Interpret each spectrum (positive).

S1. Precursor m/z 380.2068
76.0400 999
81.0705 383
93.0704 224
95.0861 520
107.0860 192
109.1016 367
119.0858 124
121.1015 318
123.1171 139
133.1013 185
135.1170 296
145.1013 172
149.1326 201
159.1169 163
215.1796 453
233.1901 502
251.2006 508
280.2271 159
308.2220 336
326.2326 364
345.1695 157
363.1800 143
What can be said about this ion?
Best ion formula, uncertain: C20H30NO6+. RT 7.1 min.
Fragment ions: 81.0705 C6H9+; 93.0704 C7H9+; 95.0861 C7H11+; 107.0860 C8H11+; 109.1016 C8H13+; 119.0858 C9H11+; 121.1015 C9H13+; 123.1171 C9H15+; 133.1013 C10H13+; 135.1170 C10H15+; 149.1326 C11H17+; 159.1169 C12H15+; 215.1796 C16H23+; 233.1901 C16H25O+; 251.2006 C16H27O2+; 280.2271 C17H30NO2+; 308.2220 C18H30NO3+; 345.1695 C20H25O5+; 363.1800 C20H27O6+

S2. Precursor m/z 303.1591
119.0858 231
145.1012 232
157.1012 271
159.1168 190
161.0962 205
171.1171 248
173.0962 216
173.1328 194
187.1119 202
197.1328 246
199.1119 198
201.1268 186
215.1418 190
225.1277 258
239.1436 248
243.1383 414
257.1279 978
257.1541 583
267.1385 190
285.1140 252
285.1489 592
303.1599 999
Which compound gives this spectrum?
Ion formula C18H23O4+; adduct and structure open. RT 7.2 min.
Fragment ions: 119.0858 C9H11+; 157.1012 C12H13+; 159.1168 C12H15+; 161.0962 C11H13O+; 171.1171 C13H15+; 173.0962 C12H13O+; 173.1328 C13H17+; 187.1119 C13H15O+; 197.1328 C15H17+; 199.1119 C14H15O+; 225.1277 C16H17O+; 239.1436 C17H19O+; 243.1383 C16H19O2+; 257.1541 C17H21O2+; 267.1385 C18H19O2+; 285.1489 C18H21O3+; 303.1599 precursor

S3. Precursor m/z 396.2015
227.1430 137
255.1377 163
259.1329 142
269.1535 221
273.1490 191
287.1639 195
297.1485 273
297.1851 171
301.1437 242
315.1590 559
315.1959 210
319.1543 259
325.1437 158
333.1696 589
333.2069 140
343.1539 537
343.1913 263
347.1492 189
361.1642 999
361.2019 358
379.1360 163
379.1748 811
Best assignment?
Ion C20H30NO7+, likely [M+NH4]+ of C20H26O7; structure open. RT 7.2 min.
Fragment ions: 227.1430 C16H19O+; 255.1377 C17H19O2+; 259.1329 C16H19O3+; 269.1535 C18H21O2+; 273.1490 C17H21O3+; 287.1639 C18H23O3+; 297.1485 C19H21O3+; 301.1437 C18H21O4+; 315.1590 C19H23O4+; 319.1543 C18H23O5+; 325.1437 C20H21O4+; 333.1696 C19H25O5+; 343.1539 C20H23O5+; 347.1492 C19H23O6+

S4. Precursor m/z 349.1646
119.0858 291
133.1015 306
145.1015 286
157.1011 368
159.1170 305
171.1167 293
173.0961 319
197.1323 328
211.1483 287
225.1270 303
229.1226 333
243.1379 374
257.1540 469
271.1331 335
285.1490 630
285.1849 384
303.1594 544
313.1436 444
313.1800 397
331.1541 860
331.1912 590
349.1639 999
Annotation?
Ion C19H25O6+, likely [M+H]+ of C19H24O6; structure open. RT 7.3 min.
Fragment ions: 119.0858 C9H11+; 133.1015 C10H13+; 157.1011 C12H13+; 159.1170 C12H15+; 171.1167 C13H15+; 173.0961 C12H13O+; 197.1323 C15H17+; 211.1483 C16H19+; 225.1270 C16H17O+; 229.1226 C15H17O2+; 243.1379 C16H19O2+; 257.1540 C17H21O2+; 271.1331 C17H19O3+; 285.1490 C18H21O3+; 303.1594 C18H23O4+; 313.1436 C19H21O4+; 331.1541 C19H23O5+; 349.1639 precursor

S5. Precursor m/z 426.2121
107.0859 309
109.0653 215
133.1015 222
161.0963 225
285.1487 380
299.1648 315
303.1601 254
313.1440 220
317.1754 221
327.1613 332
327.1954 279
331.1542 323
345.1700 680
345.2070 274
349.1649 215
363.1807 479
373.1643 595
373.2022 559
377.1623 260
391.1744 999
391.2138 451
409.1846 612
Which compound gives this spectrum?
Ion C21H32NO8+, likely [M+NH4]+ of C21H28O8; structure open. RT 7.3 min.
Fragment ions: 107.0859 C8H11+; 109.0653 C7H9O+; 133.1015 C10H13+; 161.0963 C11H13O+; 285.1487 C18H21O3+; 299.1648 C19H23O3+; 303.1601 C18H23O4+; 313.1440 C19H21O4+; 317.1754 C19H25O4+; 331.1542 C19H23O5+; 345.1700 C20H25O5+; 349.1649 C19H25O6+; 363.1807 C20H27O6+

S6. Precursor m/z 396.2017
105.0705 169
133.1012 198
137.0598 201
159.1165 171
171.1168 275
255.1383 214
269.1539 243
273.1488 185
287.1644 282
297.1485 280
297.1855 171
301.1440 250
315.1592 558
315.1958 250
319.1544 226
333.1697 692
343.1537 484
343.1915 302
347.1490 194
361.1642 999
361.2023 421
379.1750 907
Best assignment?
Ion C20H30NO7+, likely [M+NH4]+ of C20H26O7; structure open. RT 7.4 min.
Fragment ions: 105.0705 C8H9+; 133.1012 C10H13+; 137.0598 C8H9O2+; 159.1165 C12H15+; 171.1168 C13H15+; 255.1383 C17H19O2+; 269.1539 C18H21O2+; 273.1488 C17H21O3+; 287.1644 C18H23O3+; 297.1485 C19H21O3+; 301.1440 C18H21O4+; 315.1592 C19H23O4+; 319.1544 C18H23O5+; 333.1697 C19H25O5+; 347.1490 C19H23O6+; 379.1750 C20H27O7+

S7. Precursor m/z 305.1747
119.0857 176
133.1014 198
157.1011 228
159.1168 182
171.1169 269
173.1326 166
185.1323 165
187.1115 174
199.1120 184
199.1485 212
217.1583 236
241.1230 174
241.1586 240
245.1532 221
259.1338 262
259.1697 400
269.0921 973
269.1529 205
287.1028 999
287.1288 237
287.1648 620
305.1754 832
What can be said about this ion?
Ion formula C18H25O4+; adduct and structure open. RT 7.5 min.
Fragment ions: 119.0857 C9H11+; 133.1014 C10H13+; 157.1011 C12H13+; 159.1168 C12H15+; 171.1169 C13H15+; 173.1326 C13H17+; 185.1323 C14H17+; 187.1115 C13H15O+; 199.1120 C14H15O+; 199.1485 C15H19+; 217.1583 C15H21O+; 241.1230 C16H17O2+; 241.1586 C17H21O+; 245.1532 C16H21O2+; 259.1338 C16H19O3+; 259.1697 C17H23O2+; 287.1648 C18H23O3+; 305.1754 precursor

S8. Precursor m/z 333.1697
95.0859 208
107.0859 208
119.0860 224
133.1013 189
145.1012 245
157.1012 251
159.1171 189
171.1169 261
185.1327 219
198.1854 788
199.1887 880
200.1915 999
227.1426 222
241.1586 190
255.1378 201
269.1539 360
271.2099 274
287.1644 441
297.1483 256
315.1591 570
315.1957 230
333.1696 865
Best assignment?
Ion formula C19H25O5+; adduct and structure open. RT 7.5 min.
Fragment ions: 95.0859 C7H11+; 107.0859 C8H11+; 119.0860 C9H11+; 133.1013 C10H13+; 157.1012 C12H13+; 159.1171 C12H15+; 171.1169 C13H15+; 185.1327 C14H17+; 227.1426 C16H19O+; 241.1586 C17H21O+; 255.1378 C17H19O2+; 269.1539 C18H21O2+; 287.1644 C18H23O3+; 297.1483 C19H21O3+; 315.1591 C19H23O4+; 333.1696 precursor

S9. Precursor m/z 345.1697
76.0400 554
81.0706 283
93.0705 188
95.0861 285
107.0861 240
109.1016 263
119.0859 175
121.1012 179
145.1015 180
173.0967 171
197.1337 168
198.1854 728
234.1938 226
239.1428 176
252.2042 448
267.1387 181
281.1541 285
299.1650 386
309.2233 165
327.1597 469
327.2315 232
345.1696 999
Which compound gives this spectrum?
Ion formula C20H25O5+; adduct and structure open. RT 7.6 min.
Fragment ions: 81.0706 C6H9+; 93.0705 C7H9+; 95.0861 C7H11+; 107.0861 C8H11+; 109.1016 C8H13+; 119.0859 C9H11+; 121.1012 C9H13+; 173.0967 C12H13O+; 197.1337 C15H17+; 239.1428 C17H19O+; 267.1387 C18H19O2+; 281.1541 C19H21O2+; 299.1650 C19H23O3+; 327.1597 C20H23O4+; 345.1696 precursor

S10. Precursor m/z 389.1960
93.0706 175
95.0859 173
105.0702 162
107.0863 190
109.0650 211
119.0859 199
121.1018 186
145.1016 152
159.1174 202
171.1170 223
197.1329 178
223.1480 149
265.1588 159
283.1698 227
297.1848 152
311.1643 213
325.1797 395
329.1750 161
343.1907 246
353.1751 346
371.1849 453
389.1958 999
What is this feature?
Ion C22H29O6+, likely [M+H]+ of C22H28O6; structure open. RT 7.6 min.
Fragment ions: 93.0706 C7H9+; 95.0859 C7H11+; 105.0702 C8H9+; 107.0863 C8H11+; 109.0650 C7H9O+; 119.0859 C9H11+; 121.1018 C9H13+; 159.1174 C12H15+; 171.1170 C13H15+; 197.1329 C15H17+; 223.1480 C17H19+; 265.1588 C19H21O+; 283.1698 C19H23O2+; 297.1848 C20H25O2+; 311.1643 C20H23O3+; 325.1797 C21H25O3+; 329.1750 C20H25O4+; 343.1907 C21H27O4+; 353.1751 C22H25O4+; 389.1958 precursor

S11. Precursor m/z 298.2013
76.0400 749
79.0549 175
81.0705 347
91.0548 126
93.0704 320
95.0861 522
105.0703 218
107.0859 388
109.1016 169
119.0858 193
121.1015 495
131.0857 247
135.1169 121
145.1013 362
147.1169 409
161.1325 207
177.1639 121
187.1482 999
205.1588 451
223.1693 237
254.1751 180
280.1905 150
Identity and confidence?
A weak lead: FA 14:2;O amide of glycine, C16H27NO4, [M+H]+. RT 7.7 min.
Fragment ions: 76.0400 C2H6NO2+; 79.0549 C6H7+; 81.0705 C6H9+; 91.0548 C7H7+; 93.0704 C7H9+; 95.0861 C7H11+; 105.0703 C8H9+; 107.0859 C8H11+; 109.1016 C8H13+; 119.0858 C9H11+; 121.1015 C9H13+; 131.0857 C10H11+; 135.1169 C10H15+; 147.1169 C11H15+; 161.1325 C12H17+; 177.1639 C13H21+; 187.1482 C14H19+; 205.1588 C14H21O+; 223.1693 C14H23O2+; 254.1751 C14H24NO3+; 280.1905 C16H26NO3+

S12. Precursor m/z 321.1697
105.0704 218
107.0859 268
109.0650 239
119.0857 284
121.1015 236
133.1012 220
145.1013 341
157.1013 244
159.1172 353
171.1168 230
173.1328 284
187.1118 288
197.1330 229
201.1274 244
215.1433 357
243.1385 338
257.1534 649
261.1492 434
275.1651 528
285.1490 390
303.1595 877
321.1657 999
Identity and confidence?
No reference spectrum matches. Formula: undetermined. Mass differences fit H2O to 303.1595, CH2O2 to 275.1651, C2H4O2 to 261.1492, CH2O2 + H2O to 257.1534. Small ions: 173.1328 C13H17+, 171.1168 C13H15+, 159.1172 C12H15+, 157.1013 C12H13+, 133.1012 C10H13+, 121.1015 C9H13+, 119.0857 C9H11+, 109.0650 C7H9O+, 107.0859 C8H11+, 105.0704 C8H9+. RT 7.7 min.

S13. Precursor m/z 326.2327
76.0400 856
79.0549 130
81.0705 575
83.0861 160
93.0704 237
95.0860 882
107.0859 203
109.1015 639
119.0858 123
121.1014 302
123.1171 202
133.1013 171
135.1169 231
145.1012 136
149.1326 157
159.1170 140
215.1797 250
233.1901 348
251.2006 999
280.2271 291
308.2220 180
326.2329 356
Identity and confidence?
A weak lead: FA 16:2;O amide of glycine, C18H31NO4, [M+H]+. RT 7.7 min.
Fragment ions: 76.0400 C2H6NO2+; 79.0549 C6H7+; 81.0705 C6H9+; 83.0861 C6H11+; 93.0704 C7H9+; 95.0860 C7H11+; 107.0859 C8H11+; 109.1015 C8H13+; 119.0858 C9H11+; 121.1014 C9H13+; 123.1171 C9H15+; 133.1013 C10H13+; 135.1169 C10H15+; 149.1326 C11H17+; 159.1170 C12H15+; 215.1797 C16H23+; 233.1901 C16H25O+; 251.2006 C16H27O2+; 280.2271 C17H30NO2+; 308.2220 C18H30NO3+; 326.2329 precursor

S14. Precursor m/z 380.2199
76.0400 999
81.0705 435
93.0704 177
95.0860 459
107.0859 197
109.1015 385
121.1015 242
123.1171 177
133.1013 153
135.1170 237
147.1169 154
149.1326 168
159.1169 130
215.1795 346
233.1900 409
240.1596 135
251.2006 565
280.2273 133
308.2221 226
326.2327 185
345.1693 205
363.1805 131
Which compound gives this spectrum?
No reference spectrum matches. Formula: undetermined. Small ions: 159.1169 C12H15+, 149.1326 C11H17+, 147.1169 C11H15+, 135.1170 C10H15+, 133.1013 C10H13+, 123.1171 C9H15+, 121.1015 C9H13+, 109.1015 C8H13+, 107.0859 C8H11+, 95.0860 C7H11+, 93.0704 C7H9+, 81.0705 C6H9+. RT 7.7 min.

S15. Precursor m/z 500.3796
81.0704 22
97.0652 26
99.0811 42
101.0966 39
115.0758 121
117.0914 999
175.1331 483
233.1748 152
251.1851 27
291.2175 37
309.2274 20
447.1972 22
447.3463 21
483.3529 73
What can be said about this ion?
Likely PPG (8), CC(O)COC(C)COC(C)COC(C)COC(C)COC(C)COC(C)COC(C)CO (C24H50O9, [M+NH4]+). Likely class: Organooxygen compounds. RT 7.7 min.
Fragment ions: 99.0811 C6H11O+; 115.0758 C6H11O2+; 117.0914 C6H13O2+; 175.1331 C9H19O3+; 233.1748 C12H25O4+; 483.3529 C24H51O9+
Candidates for C24H50O9 [M+NH4]+, with the chance of each: PPG (8), CC(O)COC(C)COC(C)COC(C)COC(C)COC(C)COC(C)COC(C)CO 76%; OCCCOCCCOCCCOCCCOCCCOCCCOCCCOCCCO 5%; CC(O)COC(C)COC(C)COC(C)COCC(C)OCC(C)OCC(C)OCC(C)O 4%; other 15%

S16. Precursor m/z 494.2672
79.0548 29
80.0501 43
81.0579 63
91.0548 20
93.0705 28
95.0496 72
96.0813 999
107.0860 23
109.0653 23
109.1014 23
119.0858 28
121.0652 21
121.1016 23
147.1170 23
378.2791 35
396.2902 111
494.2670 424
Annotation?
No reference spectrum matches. Tentative formulas, best first: C26H41NO6P+ (92% of fragment height). If right, neutral C26H40NO6P, [M+H]+. Assuming C26H41NO6P+: fragments: 396.2902 C26H38NO2+, 96.0813 C6H10N+, 95.0496 C6H7O+, 80.0501 C5H6N+. Mass differences fit H3PO4 to 396.2902. RT 7.7 min.

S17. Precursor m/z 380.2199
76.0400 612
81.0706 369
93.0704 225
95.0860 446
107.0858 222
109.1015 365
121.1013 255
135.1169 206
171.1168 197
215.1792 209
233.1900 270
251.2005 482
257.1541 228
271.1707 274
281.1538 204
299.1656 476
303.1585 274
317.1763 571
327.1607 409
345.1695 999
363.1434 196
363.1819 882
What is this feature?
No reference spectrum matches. Formula: undetermined. Small ions: 171.1168 C13H15+, 135.1169 C10H15+, 121.1013 C9H13+, 109.1015 C8H13+, 107.0858 C8H11+, 95.0860 C7H11+, 93.0704 C7H9+. RT 7.8 min.

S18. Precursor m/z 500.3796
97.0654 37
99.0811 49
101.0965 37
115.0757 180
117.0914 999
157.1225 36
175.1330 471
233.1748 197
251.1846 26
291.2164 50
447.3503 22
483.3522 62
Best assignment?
Likely PPG (8), CC(O)COC(C)COC(C)COC(C)COC(C)COC(C)COC(C)COC(C)CO (C24H50O9, [M+NH4]+). Likely class: Organooxygen compounds. RT 7.8 min.
Fragment ions: 99.0811 C6H11O+; 115.0757 C6H11O2+; 117.0914 C6H13O2+; 175.1330 C9H19O3+; 233.1748 C12H25O4+
Candidates for C24H50O9 [M+NH4]+, with the chance of each: PPG (8), CC(O)COC(C)COC(C)COC(C)COC(C)COC(C)COC(C)COC(C)CO 77%; OCCCOCCCOCCCOCCCOCCCOCCCOCCCOCCCO 5%; CC(O)COC(C)COC(C)COC(C)COCC(C)OCC(C)OCC(C)OCC(C)O 4%; other 14%

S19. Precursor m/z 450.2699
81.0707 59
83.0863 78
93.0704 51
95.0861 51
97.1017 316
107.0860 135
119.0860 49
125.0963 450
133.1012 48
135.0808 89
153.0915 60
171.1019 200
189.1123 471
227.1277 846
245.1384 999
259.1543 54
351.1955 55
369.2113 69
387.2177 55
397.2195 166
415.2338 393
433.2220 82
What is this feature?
Best ion formula, uncertain: C21H40NO9+. RT 7.9 min.
Fragment ions: 81.0707 C6H9+; 83.0863 C6H11+; 93.0704 C7H9+; 95.0861 C7H11+; 97.1017 C7H13+; 107.0860 C8H11+; 119.0860 C9H11+; 125.0963 C8H13O+; 133.1012 C10H13+; 135.0808 C9H11O+; 153.0915 C9H13O2+; 171.1019 C9H15O3+; 189.1123 C9H17O4+; 227.1277 C12H19O4+; 245.1384 C12H21O5+; 259.1543 C13H23O5+; 415.2338 C21H35O8+

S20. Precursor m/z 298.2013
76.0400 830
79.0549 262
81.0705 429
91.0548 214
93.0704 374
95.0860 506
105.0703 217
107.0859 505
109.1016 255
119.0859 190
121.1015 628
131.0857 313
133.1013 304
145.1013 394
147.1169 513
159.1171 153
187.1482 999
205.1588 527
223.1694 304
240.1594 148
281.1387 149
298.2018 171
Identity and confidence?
A weak lead: FA 14:2;O amide of glycine, C16H27NO4, [M+H]+. RT 7.9 min.
Fragment ions: 76.0400 C2H6NO2+; 79.0549 C6H7+; 81.0705 C6H9+; 91.0548 C7H7+; 93.0704 C7H9+; 95.0860 C7H11+; 105.0703 C8H9+; 107.0859 C8H11+; 109.1016 C8H13+; 119.0859 C9H11+; 121.1015 C9H13+; 131.0857 C10H11+; 133.1013 C10H13+; 147.1169 C11H15+; 159.1171 C12H15+; 187.1482 C14H19+; 205.1588 C14H21O+; 223.1694 C14H23O2+; 240.1594 C13H22NO3+; 298.2018 precursor

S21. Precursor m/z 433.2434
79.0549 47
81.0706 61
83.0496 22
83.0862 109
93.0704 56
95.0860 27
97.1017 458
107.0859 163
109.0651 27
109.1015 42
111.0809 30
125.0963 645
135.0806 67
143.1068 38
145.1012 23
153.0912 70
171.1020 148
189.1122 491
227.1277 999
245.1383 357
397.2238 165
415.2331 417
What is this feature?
Reads as magnesium adduct ion (MgC18H39N3O5S+). RT 8.0 min.

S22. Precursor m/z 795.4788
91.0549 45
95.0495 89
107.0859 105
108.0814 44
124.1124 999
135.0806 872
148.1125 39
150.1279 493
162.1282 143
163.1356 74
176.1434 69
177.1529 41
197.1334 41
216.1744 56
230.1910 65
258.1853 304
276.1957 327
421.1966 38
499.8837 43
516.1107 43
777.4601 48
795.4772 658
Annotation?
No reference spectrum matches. Formula: undetermined. Small ions: 162.1282 C11H16N+, 150.1279 C10H16N+, 135.0806 C9H11O+, 124.1124 C8H14N+, 107.0859 C8H11+, 95.0495 C6H7O+. RT 8.0 min.

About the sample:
Source given for the study: environmental samples
MS platform: Q Exactive
Preparation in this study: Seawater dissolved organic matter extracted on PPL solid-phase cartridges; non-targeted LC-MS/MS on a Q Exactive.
Extract: PPL solid-phase extraction
Setting: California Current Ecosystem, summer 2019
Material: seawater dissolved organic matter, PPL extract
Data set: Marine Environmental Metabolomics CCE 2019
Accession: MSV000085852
